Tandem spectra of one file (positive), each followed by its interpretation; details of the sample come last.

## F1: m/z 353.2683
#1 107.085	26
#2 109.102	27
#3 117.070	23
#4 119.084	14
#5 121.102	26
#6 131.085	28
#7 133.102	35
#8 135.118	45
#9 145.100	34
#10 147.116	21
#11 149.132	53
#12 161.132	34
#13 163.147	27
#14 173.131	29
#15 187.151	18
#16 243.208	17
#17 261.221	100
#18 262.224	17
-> Probably MG 18:3, C21H36O4, as [M+H]+. Retention time: 5.9 min.
Peak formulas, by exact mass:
261.221 C18H29O+ loss of C3H8O3
161.132 C12H17+
149.132 C11H17+
147.116 C11H15+
145.100 C11H13+
133.102 C10H13+
131.085 C10H11+
121.102 C9H13+
117.070 C9H9+
109.102 C8H13+
107.085 C8H11+

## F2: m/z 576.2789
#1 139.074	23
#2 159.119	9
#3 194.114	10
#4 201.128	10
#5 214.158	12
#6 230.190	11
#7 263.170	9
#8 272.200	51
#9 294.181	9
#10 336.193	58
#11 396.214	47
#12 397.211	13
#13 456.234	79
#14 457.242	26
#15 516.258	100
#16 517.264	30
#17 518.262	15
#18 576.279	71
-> Mass differences fit C2H4O2 to 516.258, C6H12O6 to 396.214. Retention time: 5.4 min.

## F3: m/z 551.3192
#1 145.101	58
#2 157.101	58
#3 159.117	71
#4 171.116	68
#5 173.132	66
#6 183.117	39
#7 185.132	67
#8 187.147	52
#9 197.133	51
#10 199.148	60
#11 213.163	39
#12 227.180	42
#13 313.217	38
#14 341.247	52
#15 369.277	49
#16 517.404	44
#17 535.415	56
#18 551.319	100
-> Ion formula probably C30H47O9+. Retention time: 5.8 min.
Peak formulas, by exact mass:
551.319 precursor
369.277 C25H37O2+
341.247 C23H33O2+
313.217 C21H29O2+
227.180 C17H23+
213.163 C16H21+
199.148 C15H19+
197.133 C15H17+
187.147 C14H19+
185.132 C14H17+
183.117 C14H15+
173.132 C13H17+
171.116 C13H15+
159.117 C12H15+
157.101 C12H13+
145.101 C11H13+

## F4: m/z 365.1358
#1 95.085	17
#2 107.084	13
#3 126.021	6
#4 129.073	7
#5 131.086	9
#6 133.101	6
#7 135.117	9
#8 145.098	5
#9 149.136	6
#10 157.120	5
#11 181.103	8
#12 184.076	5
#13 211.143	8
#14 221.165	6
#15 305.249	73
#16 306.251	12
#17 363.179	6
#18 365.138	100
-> Ion formula probably C20H22NaO5+. Retention time: 6.1 min.

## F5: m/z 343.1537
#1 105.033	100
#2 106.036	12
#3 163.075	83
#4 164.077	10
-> Tentatively Di(propylene glycol) dibenzoate, CC(COCC(C)OC(=O)c1ccccc1)OC(=O)c1ccccc1 (C20H22O5, [M+H]+). Likely class: Benzene and substituted derivatives. Retention time: 6.3 min.
Chance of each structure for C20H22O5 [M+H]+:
Di(propylene glycol) dibenzoate, CC(COCC(C)OC(=O)c1ccccc1)OC(=O)c1ccccc1, p=0.60
2-(2-benzoyloxypropoxy)propyl benzoate, CC(COC(=O)c1ccccc1)OCC(C)OC(=O)c1ccccc1, p=0.11
3-(3-benzoyloxypropoxy)propyl benzoate, O=C(OCCCOCCCOC(=O)c1ccccc1)c1ccccc1, p=0.10
2-(1-benzoyloxypropan-2-yloxy)propyl benzoate, CC(COC(=O)c1ccccc1)OC(C)COC(=O)c1ccccc1, p=0.09
not listed, p=0.10
Peak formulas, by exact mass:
163.075 C10H11O2+
105.033 C7H5O+

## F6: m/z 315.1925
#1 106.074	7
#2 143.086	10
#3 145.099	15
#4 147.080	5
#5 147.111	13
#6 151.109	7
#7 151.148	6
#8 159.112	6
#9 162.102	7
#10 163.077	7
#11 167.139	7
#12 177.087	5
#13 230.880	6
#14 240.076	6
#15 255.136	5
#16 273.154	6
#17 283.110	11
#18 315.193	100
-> Composition C18H28NaO3+; not identified further. Another ion of the same compound would help confirm this. Retention time: 6.0 min.

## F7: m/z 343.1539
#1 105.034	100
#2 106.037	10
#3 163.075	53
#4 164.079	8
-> Tentatively Di(propylene glycol) dibenzoate, CC(COCC(C)OC(=O)c1ccccc1)OC(=O)c1ccccc1 (C20H22O5, [M+H]+). Likely class: Benzene and substituted derivatives. Retention time: 6.2 min.
Chance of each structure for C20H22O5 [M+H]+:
Di(propylene glycol) dibenzoate, CC(COCC(C)OC(=O)c1ccccc1)OC(=O)c1ccccc1, p=0.51
2-(2-benzoyloxypropoxy)propyl benzoate, CC(COC(=O)c1ccccc1)OCC(C)OC(=O)c1ccccc1, p=0.11
3-(3-benzoyloxypropoxy)propyl benzoate, O=C(OCCCOCCCOC(=O)c1ccccc1)c1ccccc1, p=0.07
2-(1-benzoyloxypropan-2-yloxy)propyl benzoate, CC(COC(=O)c1ccccc1)OC(C)COC(=O)c1ccccc1, p=0.06
not listed, p=0.25
Peak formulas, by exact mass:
163.075 C10H11O2+
105.034 C7H5O+

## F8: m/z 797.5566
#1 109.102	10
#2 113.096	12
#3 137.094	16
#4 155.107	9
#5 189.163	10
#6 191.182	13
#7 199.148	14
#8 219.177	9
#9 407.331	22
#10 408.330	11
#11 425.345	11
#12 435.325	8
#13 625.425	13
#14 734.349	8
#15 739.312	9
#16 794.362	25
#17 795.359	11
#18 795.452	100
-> By mass alone: 155.107 C9H15O2+, 109.102 C8H13+. Retention time: 5.7 min.

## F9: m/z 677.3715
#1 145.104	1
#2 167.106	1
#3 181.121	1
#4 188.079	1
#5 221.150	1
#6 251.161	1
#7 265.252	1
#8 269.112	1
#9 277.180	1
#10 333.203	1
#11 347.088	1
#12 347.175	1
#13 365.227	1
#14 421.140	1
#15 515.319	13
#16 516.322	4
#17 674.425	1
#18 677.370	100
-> Ion formula probably C31H58NaO14+. Retention time: 5.9 min.
Peak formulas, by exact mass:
677.370 precursor
515.319 C25H48NaO9+
365.227 C28H29+
333.203 C18H30NaO4+
277.180 C17H25O3+
265.252 C18H33O+
251.161 C13H24NaO3+
181.121 C11H17O2+
167.106 C10H15O2+

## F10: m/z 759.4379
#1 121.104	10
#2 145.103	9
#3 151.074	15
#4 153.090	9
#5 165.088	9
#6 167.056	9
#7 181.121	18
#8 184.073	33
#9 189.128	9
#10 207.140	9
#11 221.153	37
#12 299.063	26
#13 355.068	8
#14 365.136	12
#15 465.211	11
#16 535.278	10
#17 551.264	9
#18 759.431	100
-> No confident match or formula. Retention time: 6.3 min.

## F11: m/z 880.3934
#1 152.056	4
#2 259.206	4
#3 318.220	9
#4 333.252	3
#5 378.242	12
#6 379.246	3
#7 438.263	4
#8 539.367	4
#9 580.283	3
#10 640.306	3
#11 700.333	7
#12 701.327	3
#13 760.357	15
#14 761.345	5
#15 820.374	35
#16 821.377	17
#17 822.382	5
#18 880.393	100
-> Mass differences fit C2H4O2 to 820.374, C6H12O6 to 700.333. Retention time: 5.8 min.

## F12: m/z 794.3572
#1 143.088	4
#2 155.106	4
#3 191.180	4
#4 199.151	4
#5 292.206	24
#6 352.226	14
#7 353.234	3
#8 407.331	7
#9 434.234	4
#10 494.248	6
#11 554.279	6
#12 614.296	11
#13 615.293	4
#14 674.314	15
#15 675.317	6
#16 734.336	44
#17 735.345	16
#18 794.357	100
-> Mass differences fit C2H4O2 to 734.336, C6H12O6 to 614.296. Retention time: 5.7 min.

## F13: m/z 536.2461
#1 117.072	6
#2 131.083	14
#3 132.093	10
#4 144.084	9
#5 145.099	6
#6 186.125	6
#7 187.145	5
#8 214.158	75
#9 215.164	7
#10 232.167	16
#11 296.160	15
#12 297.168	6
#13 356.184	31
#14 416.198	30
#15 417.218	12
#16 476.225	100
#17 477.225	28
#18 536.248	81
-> Mass differences fit C2H4O2 to 476.225, C6H12O6 to 356.184. Retention time: 5.3 min.

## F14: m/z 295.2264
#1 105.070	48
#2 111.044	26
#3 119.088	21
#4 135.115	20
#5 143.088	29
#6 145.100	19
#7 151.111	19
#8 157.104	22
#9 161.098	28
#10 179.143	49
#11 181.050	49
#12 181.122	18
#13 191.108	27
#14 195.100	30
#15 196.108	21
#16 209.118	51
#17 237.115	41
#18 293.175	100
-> Likely formula C18H30O3 ([M+H]+, ion C18H31O3+). Much of the strong signal is not assigned to this ion. Retention time: 6.2 min.

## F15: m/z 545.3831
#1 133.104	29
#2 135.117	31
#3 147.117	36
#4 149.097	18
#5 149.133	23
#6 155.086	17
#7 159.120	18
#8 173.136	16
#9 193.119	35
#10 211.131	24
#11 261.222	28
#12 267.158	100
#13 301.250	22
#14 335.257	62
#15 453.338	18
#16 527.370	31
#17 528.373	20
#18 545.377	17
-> Ion formula probably C33H53O6+. Retention time: 6.1 min.
Peak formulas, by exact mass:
545.377 precursor
527.370 C33H51O5+ loss of H2O
453.338 C30H45O3+ loss of C3H8O3
335.257 C21H35O3+
267.158 C15H23O4+
261.222 C18H29O+
155.086 C12H11+
149.133 C11H17+
147.117 C11H15+
135.117 C10H15+

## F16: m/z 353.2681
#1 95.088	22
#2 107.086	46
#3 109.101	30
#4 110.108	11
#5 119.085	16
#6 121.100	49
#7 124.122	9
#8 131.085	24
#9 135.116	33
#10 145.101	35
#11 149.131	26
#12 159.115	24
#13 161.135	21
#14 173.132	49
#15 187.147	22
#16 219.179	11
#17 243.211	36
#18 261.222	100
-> Probably MG 18:3, C21H36O4, as [M+H]+. Retention time: 5.8 min.
Peak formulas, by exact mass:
261.222 C18H29O+ loss of C3H8O3
243.211 C18H27+
187.147 C14H19+
173.132 C13H17+
149.131 C11H17+
145.101 C11H13+
135.116 C10H15+
131.085 C10H11+
119.085 C9H11+
109.101 C8H13+
107.086 C8H11+

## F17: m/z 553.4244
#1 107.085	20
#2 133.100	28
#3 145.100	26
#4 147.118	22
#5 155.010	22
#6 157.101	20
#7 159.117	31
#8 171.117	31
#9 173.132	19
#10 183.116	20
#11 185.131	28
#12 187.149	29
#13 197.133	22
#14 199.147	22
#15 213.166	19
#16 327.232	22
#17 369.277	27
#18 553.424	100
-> Ion formula probably C36H57O4+. Retention time: 5.8 min.
Peak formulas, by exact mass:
553.424 precursor
369.277 C25H37O2+
327.232 C22H31O2+
199.147 C15H19+
187.149 C14H19+
183.116 C14H15+
173.132 C13H17+
171.117 C13H15+
159.117 C12H15+
157.101 C12H13+
133.100 C10H13+
107.085 C8H11+

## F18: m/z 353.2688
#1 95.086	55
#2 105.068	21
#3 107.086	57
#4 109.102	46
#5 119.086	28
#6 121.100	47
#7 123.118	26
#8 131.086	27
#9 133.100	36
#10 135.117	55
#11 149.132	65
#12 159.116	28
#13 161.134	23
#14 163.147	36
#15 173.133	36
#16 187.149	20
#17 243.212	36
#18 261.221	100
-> Probably MG 18:3, C21H36O4, as [M+H]+. Retention time: 5.4 min.
Peak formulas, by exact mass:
261.221 C18H29O+ loss of C3H8O3
187.149 C14H19+
163.147 C12H19+
159.116 C12H15+
149.132 C11H17+
135.117 C10H15+
133.100 C10H13+
131.086 C10H11+
119.086 C9H11+
107.086 C8H11+
95.086 C7H11+

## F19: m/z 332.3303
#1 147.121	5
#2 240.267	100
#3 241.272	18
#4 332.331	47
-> Composition C23H42N+; not identified further. A better scan would help confirm this. Retention time: 6.5 min.

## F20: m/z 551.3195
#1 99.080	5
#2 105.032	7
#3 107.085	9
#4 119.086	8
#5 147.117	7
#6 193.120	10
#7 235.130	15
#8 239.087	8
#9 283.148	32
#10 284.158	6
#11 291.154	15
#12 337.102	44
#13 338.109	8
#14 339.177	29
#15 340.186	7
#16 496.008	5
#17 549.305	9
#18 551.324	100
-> By mass alone: 147.117 C11H15+, 119.086 C9H11+, 107.085 C8H11+, 99.080 C6H11O+. Retention time: 5.6 min.

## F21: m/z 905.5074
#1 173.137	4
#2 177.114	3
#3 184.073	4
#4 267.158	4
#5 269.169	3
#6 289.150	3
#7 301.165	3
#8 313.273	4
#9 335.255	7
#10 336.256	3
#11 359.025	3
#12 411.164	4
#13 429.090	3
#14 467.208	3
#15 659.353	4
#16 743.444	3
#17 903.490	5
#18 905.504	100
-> Unknown. Retention time: 6.2 min.

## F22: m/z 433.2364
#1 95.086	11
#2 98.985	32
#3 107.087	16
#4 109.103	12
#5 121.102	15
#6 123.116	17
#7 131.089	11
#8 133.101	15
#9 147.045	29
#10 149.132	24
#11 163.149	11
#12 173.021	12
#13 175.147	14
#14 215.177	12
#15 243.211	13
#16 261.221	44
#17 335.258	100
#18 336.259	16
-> Likely formula C21H37O7P ([M+H]+, ion C21H38O7P+). Likely class: Glycerophospholipids. Retention time: 5.7 min.
Peak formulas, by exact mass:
335.258 C21H35O3+ loss of H3PO4
261.221 C18H29O+
243.211 C18H27+
173.021 C3H10O6P+
163.149 C12H19+
149.132 C11H17+
147.045 C9H7O2+
133.101 C10H13+
123.116 C9H15+
95.086 C7H11+

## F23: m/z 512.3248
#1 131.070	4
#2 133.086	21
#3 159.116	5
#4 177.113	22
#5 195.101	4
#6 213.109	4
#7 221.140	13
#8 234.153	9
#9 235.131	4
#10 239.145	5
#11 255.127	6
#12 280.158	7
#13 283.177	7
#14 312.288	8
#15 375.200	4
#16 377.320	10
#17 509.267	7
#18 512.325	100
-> By mass alone: 159.116 C12H15+, 133.086 C6H13O3+. Retention time: 6.3 min.

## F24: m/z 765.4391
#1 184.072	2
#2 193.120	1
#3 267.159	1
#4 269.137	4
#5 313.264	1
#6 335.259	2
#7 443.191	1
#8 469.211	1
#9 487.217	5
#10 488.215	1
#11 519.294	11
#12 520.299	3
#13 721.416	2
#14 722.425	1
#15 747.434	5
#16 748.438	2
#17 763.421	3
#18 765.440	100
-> Likely formula C39H66O13 ([M+Na]+, ion C39H66NaO13+). Retention time: 6.1 min.
Peak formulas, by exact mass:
765.440 precursor
335.259 C21H35O3+
269.137 C12H22NaO5+
267.159 C15H23O4+
193.120 C10H18NaO2+
184.072 C9H12O4+•

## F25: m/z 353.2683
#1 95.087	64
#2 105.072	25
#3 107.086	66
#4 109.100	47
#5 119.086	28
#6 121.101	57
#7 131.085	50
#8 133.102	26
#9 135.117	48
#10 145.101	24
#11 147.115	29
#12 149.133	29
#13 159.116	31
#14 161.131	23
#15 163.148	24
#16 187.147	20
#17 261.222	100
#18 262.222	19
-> Likely formula C21H36O4 ([M+H]+, ion C21H37O4+). A better scan would help confirm this. Retention time: 5.4 min.
Peak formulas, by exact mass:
261.222 C18H29O+ loss of C3H8O3
187.147 C14H19+
163.148 C12H19+
159.116 C12H15+
145.101 C11H13+
135.117 C10H15+
133.102 C10H13+
131.085 C10H11+
121.101 C9H13+
119.086 C9H11+
107.086 C8H11+

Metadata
Organism: Acer (maple)
MS platform: maXis
Run details: extract: dichloromethane-methanol (2:1); material: maple leaves; method: C18 reversed phase LC, maXis Q-TOF, ESI positive
Study: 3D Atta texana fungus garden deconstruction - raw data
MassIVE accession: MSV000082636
